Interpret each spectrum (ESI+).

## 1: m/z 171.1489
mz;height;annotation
83.0497;10;C5H7O+ loss of C4H12N2
83.0860;15;C6H11+ loss of C3H8N2O
85.0297;3;
88.9537;3;
89.0714;69;C3H9N2O+ loss of C6H10
90.0755;3;
95.0869;3;C7H11+ loss of C2H8N2O
97.1014;6;C7H13+ loss of C2H6N2O
101.0601;11;
107.0868;3;C8H11+ loss of CH8N2O
109.1024;3;C8H13+ loss of CH6N2O
111.0443;21;
111.0930;5;C6H11N2+ loss of C3H8O
113.1077;9;C6H13N2+ loss of C3H6O
129.0547;14;
130.0628;3;
148.9785;4;
149.9422;5;
154.1358;4;
155.0702;22;
156.1146;3;
171.1490;100;C9H19N2O+ (precursor)
Annotation: Likely formula C9H18N2O ([M+H]+, ion C9H19N2O+). Retention 7.6 min.

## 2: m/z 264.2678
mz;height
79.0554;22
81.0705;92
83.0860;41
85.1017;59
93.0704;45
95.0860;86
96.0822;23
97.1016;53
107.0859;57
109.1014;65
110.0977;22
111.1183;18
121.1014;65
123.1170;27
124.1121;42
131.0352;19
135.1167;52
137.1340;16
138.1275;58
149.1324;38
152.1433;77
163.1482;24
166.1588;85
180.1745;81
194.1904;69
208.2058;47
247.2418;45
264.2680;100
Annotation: Neutral losses: NH3 to 247.2418, C4H8 to 208.2058. By mass alone: 163.1482 C12H19+, 152.1433 C10H18N+, 149.1324 C11H17+, 138.1275 C9H16N+, 135.1167 C10H15+, 124.1121 C8H14N+, 123.1170 C9H15+, 121.1014 C9H13+, 109.1014 C8H13+, 107.0859 C8H11+, 97.1016 C7H13+, 95.0860 C7H11+, 93.0704 C7H9+, 85.1017 C6H13+, 83.0860 C6H11+, 81.0705 C6H9+, 79.0554 C6H7+. No formula scored well. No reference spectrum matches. Retention 7.5 min.

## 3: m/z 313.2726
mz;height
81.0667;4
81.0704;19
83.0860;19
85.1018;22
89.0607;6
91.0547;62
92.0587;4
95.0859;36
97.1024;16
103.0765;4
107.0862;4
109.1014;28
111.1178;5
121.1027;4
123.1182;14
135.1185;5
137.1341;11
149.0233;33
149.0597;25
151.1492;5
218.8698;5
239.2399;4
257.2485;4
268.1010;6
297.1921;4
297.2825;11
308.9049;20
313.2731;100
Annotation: By mass alone: 111.1178 C8H15+, 109.1014 C8H13+, 107.0862 C8H11+, 103.0765 C5H11O2+, 97.1024 C7H13+, 95.0859 C7H11+, 91.0547 C7H7+, 89.0607 C4H9O2+, 85.1018 C6H13+, 83.0860 C6H11+, 81.0704 C6H9+. No formula scored well. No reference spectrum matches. Retention 7.7 min.

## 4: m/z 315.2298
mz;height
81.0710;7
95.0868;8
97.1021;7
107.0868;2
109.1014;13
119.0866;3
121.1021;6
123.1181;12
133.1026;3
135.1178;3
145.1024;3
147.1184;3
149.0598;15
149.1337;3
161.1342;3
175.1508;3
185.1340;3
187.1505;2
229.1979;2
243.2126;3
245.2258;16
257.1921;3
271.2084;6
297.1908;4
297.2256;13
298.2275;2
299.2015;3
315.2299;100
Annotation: By mass alone: 149.1337 C11H17+, 135.1178 C10H15+, 133.1026 C10H13+, 123.1181 C9H15+, 121.1021 C9H13+, 119.0866 C9H11+, 109.1014 C8H13+, 107.0868 C8H11+, 97.1021 C7H13+, 95.0868 C7H11+, 81.0710 C6H9+. No formula scored well. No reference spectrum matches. Retention 7.6 min.

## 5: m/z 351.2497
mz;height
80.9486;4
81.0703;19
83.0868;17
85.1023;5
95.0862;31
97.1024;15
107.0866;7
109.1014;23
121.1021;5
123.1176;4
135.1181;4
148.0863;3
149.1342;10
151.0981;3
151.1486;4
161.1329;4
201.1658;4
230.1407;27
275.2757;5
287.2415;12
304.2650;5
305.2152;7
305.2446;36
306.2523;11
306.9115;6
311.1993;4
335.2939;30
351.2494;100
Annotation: By mass alone: 151.1486 C11H19+, 135.1181 C10H15+, 123.1176 C9H15+, 121.1021 C9H13+, 109.1014 C8H13+, 107.0866 C8H11+, 97.1024 C7H13+, 95.0862 C7H11+, 85.1023 C6H13+, 81.0703 C6H9+. No formula scored well. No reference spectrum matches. Retention 7.6 min.

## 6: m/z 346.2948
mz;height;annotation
81.0705;27;C6H9+
83.0868;22;C6H11+
85.1017;24;C6H13+
93.0713;13;C7H9+
95.0860;32;C7H11+
97.0661;15;C6H9O+
97.1017;37;C7H13+
107.0869;20;C8H11+
109.1016;29;C8H13+
111.1182;16;C8H15+
121.1015;28;C9H13+
123.1182;13;C9H15+
125.0978;16;
129.0925;15;C7H13O2+
135.1170;36;C10H15+
139.1120;23;C9H15O+
149.1328;29;C11H17+ loss of C8H23NO4
153.1295;20;
163.1479;24;
167.1451;15;
177.1658;17;
191.1820;13;
247.2420;75;C18H31+ loss of CH9NO4
248.2487;13;
265.2524;100;
266.2555;26;
283.2632;54;C18H35O2+ loss of CH5NO2
305.2517;15;
Annotation: Likely formula C19H36O4 ([M+NH4]+, ion C19H40NO4+). Retention 7.7 min.

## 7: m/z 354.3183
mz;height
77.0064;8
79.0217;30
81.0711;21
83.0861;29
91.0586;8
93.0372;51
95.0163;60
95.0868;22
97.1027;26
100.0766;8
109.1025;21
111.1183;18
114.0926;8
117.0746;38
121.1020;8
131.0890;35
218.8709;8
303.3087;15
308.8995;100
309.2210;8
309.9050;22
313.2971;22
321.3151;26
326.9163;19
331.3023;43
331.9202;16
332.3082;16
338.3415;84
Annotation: By mass alone: 121.1020 C9H13+, 114.0926 C6H12NO+, 100.0766 C5H10NO+, 83.0861 C6H11+. No formula scored well. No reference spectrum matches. Retention 7.7 min.

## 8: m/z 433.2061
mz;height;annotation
83.0498;6;C5H7O+
111.0443;15;C6H7O2+
127.0754;5;C7H11O2+
129.0548;5;C6H9O3+
155.0702;100;C8H11O3+
156.0737;11;
173.0809;21;C8H13O4+
217.1069;17;
389.1800;8;
433.2066;37;C20H33O10+ (precursor)
Annotation: [M+H]+ of C20H32O10; best candidate, uncertain: 1,4,7,14,17,20-hexaoxacyclohexacosane-8,13,21,26-tetrone, O=C1CCCCC(=O)OCCOCCOC(=O)CCCCC(=O)OCCOCCO1. Likely class: Carboxylic acids and derivatives. Retention 7.8 min.
Ranked candidates for C20H32O10 [M+H]+: 0.67 1,4,7,14,17,20-hexaoxacyclohexacosane-8,13,21,26-tetrone, O=C1CCCCC(=O)OCCOCCOC(=O)CCCCC(=O)OCCOCCO1; 0.33 not listed

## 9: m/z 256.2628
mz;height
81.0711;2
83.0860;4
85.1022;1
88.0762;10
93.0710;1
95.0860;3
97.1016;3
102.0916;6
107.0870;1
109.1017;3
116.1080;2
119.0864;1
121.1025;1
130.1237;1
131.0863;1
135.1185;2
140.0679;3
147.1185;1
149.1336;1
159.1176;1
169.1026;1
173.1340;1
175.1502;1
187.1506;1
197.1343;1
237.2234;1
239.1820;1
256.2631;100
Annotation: Candidate ion formulas, none certain: C16H34NO+ (69% of fragment height). If right, neutral C16H33NO, [M+H]+. Assuming C16H34NO+: fragment formulas: 130.1237 C7H16NO+, 121.1025 C9H13+, 116.1080 C6H14NO+, 109.1017 C8H13+, 107.0870 C8H11+, 102.0916 C5H12NO+, 97.1016 C7H13+, 95.0860 C7H11+, 93.0710 C7H9+, 88.0762 C4H10NO+, 85.1022 C6H13+, 83.0860 C6H11+, 81.0711 C6H9+. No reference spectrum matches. Retention 7.6 min.

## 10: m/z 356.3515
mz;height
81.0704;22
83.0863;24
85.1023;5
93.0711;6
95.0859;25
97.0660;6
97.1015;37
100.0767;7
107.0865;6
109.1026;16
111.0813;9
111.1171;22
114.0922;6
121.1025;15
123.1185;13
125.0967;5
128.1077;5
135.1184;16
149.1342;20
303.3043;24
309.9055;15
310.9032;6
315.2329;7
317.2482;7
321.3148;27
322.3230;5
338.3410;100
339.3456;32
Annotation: Best ion formula, uncertain: C22H46NO2+. Retention 7.6 min.

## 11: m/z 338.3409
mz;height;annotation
81.0705;43;C6H9+
83.0861;60;C6H11+
85.1020;22;C6H13+
93.0708;11;C7H9+
95.0860;51;C7H11+
97.0660;12;C6H9O+
97.1016;84;C7H13+
100.0764;16;C5H10NO+
107.0869;27;C8H11+
109.1015;43;C8H13+
111.0817;12;C7H11O+
111.1176;23;C8H15+
114.0921;10;C6H12NO+
121.1026;37;C9H13+
123.1179;15;C9H15+
125.0974;10;C8H13O+
128.1080;9;C7H14NO+
135.1184;35;C10H15+
142.1242;8;C8H16NO+ loss of C14H28
147.1178;9;C11H15+ loss of C11H29NO
149.1339;30;C11H17+ loss of C11H27NO
163.1505;12;
283.1690;57;
303.2347;13;
303.3090;29;
321.2863;9;
321.3147;48;
338.3413;100;C22H44NO+ (precursor)
Annotation: Likely formula C22H43NO ([M+H]+, ion C22H44NO+). Likely class: Fatty Acyls. Retention 7.6 min.

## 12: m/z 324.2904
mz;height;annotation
81.0704;80;C6H9+
83.0862;100;C6H11+
85.1018;63;C6H13+
95.0861;90;C7H11+
97.0662;33;C6H9O+
97.1016;91;C7H13+
107.0860;50;C8H11+
109.1016;55;C8H13+
111.0818;31;C7H11O+
111.1171;40;C8H15+
121.1014;67;C9H13+
123.1183;28;C9H15+
125.0976;33;C8H13O+ loss of C12H25NO
135.1170;65;C10H15+ loss of C10H23NO2
137.1339;21;C10H17+ loss of C10H21NO2
139.1118;39;C9H15O+ loss of C11H23NO
149.0253;37;
149.1325;51;C11H17+ loss of C9H21NO2
153.1293;35;
163.1479;44;C12H19+ loss of C8H19NO2
167.1449;36;
177.1666;31;
181.1611;24;
191.1815;22;
247.2418;99;
248.2489;34;
265.2520;99;
266.2598;27;
Annotation: Best ion formula, uncertain: C20H38NO2+. Retention 7.7 min.

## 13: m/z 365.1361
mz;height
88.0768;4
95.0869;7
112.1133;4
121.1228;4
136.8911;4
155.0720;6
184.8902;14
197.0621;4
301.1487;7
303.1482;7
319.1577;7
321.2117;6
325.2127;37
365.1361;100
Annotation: By mass alone: 112.1133 C7H14N+, 88.0768 C4H10NO+. No formula scored well. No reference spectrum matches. Retention 7.6 min.

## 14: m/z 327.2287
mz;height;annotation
81.0711;1;C6H9+
83.0860;2;C6H11+
95.0861;2;C7H11+
97.1014;2;C7H13+
109.1016;2;C8H13+
111.1182;1;C8H15+
135.1183;1;C10H15+ loss of C10H17NaO2
163.1504;1;
247.2459;1;
282.2838;1;
287.2364;4;
327.2290;100;C20H32NaO2+ (precursor)
Annotation: [M+Na]+ of C20H32O2; a weak lead is 4-tridecylbenzoic acid, CCCCCCCCCCCCCc1ccc(C(=O)O)cc1 or something close to it. Retention 7.7 min.
Ranked candidates for C20H32O2 [M+Na]+: 0.53 4-tridecylbenzoic acid, CCCCCCCCCCCCCc1ccc(C(=O)O)cc1; 0.04 4-(11-methyldodecyl)benzoic acid, CC(C)CCCCCCCCCCc1ccc(C(=O)O)cc1; 0.43 not listed

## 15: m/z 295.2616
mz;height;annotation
81.0704;24;C6H9+
83.0861;21;C6H11+
90.9772;13;
95.0860;25;C7H11+
97.1016;18;C7H13+ loss of C12H22O2
99.0818;8;C6H11O+ loss of C13H24O
109.1014;22;C8H13+ loss of C11H22O2
111.1182;10;C8H15+ loss of C11H20O2
121.1024;10;C9H13+ loss of C10H22O2
123.1170;13;C9H15+ loss of C10H20O2
135.1183;11;C10H15+ loss of C9H20O2
137.1338;7;C10H17+ loss of C9H18O2
149.1343;8;
163.1499;8;C12H19+ loss of C7H16O2
219.2141;7;
256.2633;100;
295.2615;15;C19H35O2+ (precursor)
Annotation: Best ion formula, uncertain: C19H35O2+. This ion alone may not settle the call. Retention 7.6 min.

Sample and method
Species: Homo sapiens
Acquired on: Q Exactive
Preparation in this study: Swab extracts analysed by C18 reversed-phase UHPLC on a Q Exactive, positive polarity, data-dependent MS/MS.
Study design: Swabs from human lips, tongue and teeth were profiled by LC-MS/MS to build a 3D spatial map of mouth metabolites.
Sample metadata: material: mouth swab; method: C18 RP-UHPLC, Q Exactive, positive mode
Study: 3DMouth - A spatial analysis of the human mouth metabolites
